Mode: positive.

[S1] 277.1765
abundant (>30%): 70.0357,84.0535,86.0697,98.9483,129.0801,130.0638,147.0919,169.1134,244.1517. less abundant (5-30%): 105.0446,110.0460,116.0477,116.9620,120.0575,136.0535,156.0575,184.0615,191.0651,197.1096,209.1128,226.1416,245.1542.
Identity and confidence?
Formula: undetermined. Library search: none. RT 2.5 min.

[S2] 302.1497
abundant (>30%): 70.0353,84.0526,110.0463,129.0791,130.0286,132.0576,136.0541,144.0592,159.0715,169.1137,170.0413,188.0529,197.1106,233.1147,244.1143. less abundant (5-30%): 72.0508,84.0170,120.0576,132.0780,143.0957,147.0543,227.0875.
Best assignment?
Formula: undetermined. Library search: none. RT 2.5 min.

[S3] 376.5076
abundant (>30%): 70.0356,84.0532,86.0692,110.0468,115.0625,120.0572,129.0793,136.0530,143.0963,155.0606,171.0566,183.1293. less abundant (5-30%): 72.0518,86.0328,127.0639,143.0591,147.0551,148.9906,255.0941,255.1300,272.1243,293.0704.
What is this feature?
Reads as inorganic or metal-containing ion. This scan alone may not settle the call. RT 2.5 min.

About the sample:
Source: Roseomonas sp.
MS platform: impact HD
Run details: material: culture extract of skin isolate; extract: SPE HLB, 100% MeOH elution; setting: human skin isolate; medium: TSB
Title: Human Skin Microbiome Isolates
MassIVE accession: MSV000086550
